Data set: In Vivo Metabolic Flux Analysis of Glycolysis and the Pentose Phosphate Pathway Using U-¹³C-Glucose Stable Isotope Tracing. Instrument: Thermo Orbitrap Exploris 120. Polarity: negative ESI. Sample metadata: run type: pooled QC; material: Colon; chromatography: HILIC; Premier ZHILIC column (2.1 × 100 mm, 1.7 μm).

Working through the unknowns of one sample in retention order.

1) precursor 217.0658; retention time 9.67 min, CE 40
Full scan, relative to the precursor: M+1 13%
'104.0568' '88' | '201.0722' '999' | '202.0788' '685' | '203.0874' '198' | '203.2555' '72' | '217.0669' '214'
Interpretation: Ion formula C16H9O-; adduct and structure open. A better scan would help confirm this.

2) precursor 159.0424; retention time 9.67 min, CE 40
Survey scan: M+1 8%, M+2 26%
'104.0132' '268' = C4N4-• | '132.0325' '380' | '159.0434' '999' = precursor
Interpretation: C6H3N6-; most likely C6H4N6 as [M-H]-. No structure assigned. A better scan would help confirm this.
Ranked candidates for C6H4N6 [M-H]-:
24% 4-amino-2H-pyrazolo[3,4-d]pyrimidine-3-carbonitrile, N#Cc1[nH]nc2ncnc(N)c12
12% Nc1nc2ncnc3ncn1c32
5% c1nc2nc3nc[nH]c3nc2[nH]1
59% something else

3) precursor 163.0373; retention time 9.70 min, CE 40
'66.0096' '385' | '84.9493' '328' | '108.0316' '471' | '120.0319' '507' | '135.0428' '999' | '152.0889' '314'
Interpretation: C5H3N6O-; most likely C5H4N6O as [M-H]-. No structure assigned. The spectrum may be mixed.

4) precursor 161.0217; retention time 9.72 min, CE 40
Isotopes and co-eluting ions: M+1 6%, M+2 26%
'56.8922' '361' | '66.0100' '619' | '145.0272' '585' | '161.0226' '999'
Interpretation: Tentative composition C5HN6O-. A better scan would help confirm this.

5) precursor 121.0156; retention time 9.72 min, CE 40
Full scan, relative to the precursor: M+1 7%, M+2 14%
'65.0145' '36' = C3HN2- (loss of CN2O) | '66.0100' '51' | '93.0207' '51' | '94.0241' '65' | '121.0159' '999' = precursor
Interpretation: Tentative composition C4HN4O-.
Ranked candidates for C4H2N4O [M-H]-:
5% O=C1N=Nc2nc[nH]c21 (in silico)
4% OC1=NN=C2C=NN=C12 (in silico)
3% 1H-imidazo[4,5-d]imidazol-5-one, O=C1N=c2nc[nH]c2=N1
3% O=C1N=CN=C2NN=C12 (in silico)
85% something else

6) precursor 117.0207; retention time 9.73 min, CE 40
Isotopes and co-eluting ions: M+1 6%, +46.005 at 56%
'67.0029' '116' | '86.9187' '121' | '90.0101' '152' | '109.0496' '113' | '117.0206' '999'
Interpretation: Tentative composition C5HN4-.

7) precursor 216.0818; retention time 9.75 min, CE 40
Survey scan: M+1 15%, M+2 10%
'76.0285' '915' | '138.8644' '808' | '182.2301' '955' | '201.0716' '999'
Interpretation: Tentative composition C16H10N-. Much of the strong signal is not assigned to this ion.

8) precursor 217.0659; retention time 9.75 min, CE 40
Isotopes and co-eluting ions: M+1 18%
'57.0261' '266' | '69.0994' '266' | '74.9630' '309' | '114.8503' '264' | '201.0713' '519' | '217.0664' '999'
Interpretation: Ion formula C16H9O-; adduct and structure open.

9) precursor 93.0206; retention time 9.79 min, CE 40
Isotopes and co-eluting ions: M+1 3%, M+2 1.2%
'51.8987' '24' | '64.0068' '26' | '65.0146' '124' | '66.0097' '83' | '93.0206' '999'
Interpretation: C3HN4-; most likely C3H2N4 as [M-H]-. No structure assigned.

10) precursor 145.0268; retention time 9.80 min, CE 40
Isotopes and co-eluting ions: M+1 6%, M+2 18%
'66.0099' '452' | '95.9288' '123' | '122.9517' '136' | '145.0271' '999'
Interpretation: Ion formula C5HN6-; adduct and structure open. A better scan would help confirm this.

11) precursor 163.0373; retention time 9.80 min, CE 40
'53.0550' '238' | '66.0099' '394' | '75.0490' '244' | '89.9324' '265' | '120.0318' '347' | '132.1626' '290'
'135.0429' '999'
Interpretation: Tentative composition C5H3N6O-. The spectrum may be mixed.
Ranked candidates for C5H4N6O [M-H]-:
13% 2-amino-4-iminoimidazo[1,2-a][1,3,5]triazin-6-one, N=c1nc(N)nc2n1C(=O)C=N2
3% 7-amino-6H-pyrimido[5,4-e][1,2,4]triazin-5-one, Nc1nc2nncnc2c(=O)[nH]1
84% something else

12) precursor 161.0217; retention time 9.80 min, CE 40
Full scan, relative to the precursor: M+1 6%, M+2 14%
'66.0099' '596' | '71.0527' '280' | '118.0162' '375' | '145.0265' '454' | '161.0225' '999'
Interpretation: C5HN6O-; most likely C5H2N6O as [M-H]-. No structure assigned.

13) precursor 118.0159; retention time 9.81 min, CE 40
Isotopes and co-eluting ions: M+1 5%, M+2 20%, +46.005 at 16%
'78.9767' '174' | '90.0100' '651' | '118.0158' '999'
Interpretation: Ion formula C4N5-; adduct and structure open. A better scan would help confirm this.

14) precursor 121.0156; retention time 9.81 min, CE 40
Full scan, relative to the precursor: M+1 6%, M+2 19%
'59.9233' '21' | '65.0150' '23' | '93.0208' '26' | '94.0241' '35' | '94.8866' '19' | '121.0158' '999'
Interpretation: Tentative composition C4HN4O-. A better scan would help confirm this.

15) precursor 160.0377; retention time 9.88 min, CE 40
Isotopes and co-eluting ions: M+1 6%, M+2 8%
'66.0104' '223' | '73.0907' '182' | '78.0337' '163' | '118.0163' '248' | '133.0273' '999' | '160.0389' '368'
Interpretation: C5H2N7-; most likely C5H3N7 as [M-H]-. No structure assigned.
Ranked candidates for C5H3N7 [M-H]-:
13% 8-diazopurin-6-amine, [N-]=[N+]=C1N=c2ncnc(N)c2=N1
4% c1nc2nnc3[nH]cnc3n2n1
4% c1nn2cnnc2n2cnnc12
79% something else

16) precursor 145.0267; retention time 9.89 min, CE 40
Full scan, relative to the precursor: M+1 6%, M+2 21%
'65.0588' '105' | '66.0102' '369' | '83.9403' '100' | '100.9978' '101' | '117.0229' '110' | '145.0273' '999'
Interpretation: Tentative composition C5HN6-. A better scan would help confirm this.
